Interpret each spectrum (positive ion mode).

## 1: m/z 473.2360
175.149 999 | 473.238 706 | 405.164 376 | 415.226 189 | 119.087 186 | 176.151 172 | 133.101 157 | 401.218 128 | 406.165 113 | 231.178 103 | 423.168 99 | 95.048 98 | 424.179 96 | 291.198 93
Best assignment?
Best ion formula, uncertain: C23H37O10+. A better scan would help confirm this. (p = 0.68). Observed at 5.4 min.
Fragment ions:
  473.238 = C23H37O10+ (precursor)
  401.218 = C20H33O8+ (loss of C3H4O2)
  175.149 = C13H19+
  95.048 = C6H7O+

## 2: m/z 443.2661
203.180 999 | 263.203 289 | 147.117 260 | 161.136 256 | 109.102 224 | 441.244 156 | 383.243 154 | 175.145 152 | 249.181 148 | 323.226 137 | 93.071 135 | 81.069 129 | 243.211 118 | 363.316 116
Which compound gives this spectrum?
Best ion formula, uncertain: C23H39O8+. A better scan would help confirm this. (p = 0.89). Observed at 5.8 min.
Fragment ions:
  383.243 = C21H35O6+ (loss of C2H4O2)
  243.211 = C18H27+
  203.180 = C15H23+
  147.117 = C11H15+
  109.102 = C8H13+
  81.069 = C6H9+

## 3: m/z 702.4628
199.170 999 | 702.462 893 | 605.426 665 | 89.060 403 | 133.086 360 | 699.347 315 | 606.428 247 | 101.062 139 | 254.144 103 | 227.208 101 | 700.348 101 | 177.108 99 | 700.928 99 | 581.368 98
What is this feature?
Best ion formula, uncertain: C33H68NO14+. (p = 0.57). Observed at 6.0 min.
Fragment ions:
  702.462 = C33H68NO14+ (precursor)
  605.426 = C32H61O10+ (loss of CH7NO4)
  199.170 = C12H23O2+
  89.060 = C4H9O2+

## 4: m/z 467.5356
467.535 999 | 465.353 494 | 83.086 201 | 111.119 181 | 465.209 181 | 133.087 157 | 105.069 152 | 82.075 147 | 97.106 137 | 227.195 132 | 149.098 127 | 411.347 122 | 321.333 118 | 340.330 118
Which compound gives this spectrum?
Fragments with one fitting formula: 105.069 C8H9+, 83.086 C6H11+. No formula scored well. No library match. Observed at 8.4 min.

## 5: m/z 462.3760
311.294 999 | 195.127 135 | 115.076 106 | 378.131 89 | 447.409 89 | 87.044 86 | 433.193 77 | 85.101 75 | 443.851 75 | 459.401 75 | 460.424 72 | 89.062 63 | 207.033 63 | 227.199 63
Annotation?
Fragments with one fitting formula: 87.044 C4H7O2+, 85.101 C6H13+. No formula scored well. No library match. Observed at 8.5 min.

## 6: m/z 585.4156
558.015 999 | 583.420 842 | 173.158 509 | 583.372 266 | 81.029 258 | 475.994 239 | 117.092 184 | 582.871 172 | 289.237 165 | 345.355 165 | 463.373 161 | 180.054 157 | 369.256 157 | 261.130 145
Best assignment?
No formula scored well. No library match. Observed at 8.7 min.

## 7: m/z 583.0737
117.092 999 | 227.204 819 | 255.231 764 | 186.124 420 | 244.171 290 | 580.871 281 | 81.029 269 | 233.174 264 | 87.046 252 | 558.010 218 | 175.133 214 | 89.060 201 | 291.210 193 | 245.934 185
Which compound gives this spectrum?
Fragments with one fitting formula: 117.092 C6H13O2+, 89.060 C4H9O2+. Commonly read as 89.060 (polyethylene glycol unit), though other structures fit. No formula scored well. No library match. Observed at 9.0 min.

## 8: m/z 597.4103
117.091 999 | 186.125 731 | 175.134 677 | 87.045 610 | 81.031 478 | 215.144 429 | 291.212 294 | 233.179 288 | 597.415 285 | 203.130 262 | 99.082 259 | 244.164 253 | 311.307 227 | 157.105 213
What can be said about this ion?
Fragments with one fitting formula: 87.045 C4H7O2+. No formula scored well. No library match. Observed at 9.2 min.

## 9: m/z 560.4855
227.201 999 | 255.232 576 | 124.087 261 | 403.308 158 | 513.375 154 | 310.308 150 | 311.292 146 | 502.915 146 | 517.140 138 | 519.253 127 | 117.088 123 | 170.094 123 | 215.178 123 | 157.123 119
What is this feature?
Fragments with one fitting formula: 157.123 C9H17O2+. Candidate ion formulas, none certain: C32H66NO6+ (43% of fragment height). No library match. Observed at 9.7 min.

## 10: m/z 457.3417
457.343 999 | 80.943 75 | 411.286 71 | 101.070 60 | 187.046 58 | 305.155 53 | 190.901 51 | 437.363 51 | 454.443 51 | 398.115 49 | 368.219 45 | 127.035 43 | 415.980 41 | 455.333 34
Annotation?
Best ion formula, uncertain: C28H45N2O3+. A better scan would help confirm this. Observed at 9.9 min.

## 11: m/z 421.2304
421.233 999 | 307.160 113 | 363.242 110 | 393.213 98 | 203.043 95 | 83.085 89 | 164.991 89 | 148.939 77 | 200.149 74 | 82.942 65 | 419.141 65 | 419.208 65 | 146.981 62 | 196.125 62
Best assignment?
Best ion formula, uncertain: C18H39NaO7P+. A better scan would help confirm this. Observed at 10.1 min.

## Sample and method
Organism or sample type: Homo sapiens
MS platform: maXis
Study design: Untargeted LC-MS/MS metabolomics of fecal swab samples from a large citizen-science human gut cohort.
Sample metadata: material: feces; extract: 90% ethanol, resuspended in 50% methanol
Project: AmericanGut3K dataset
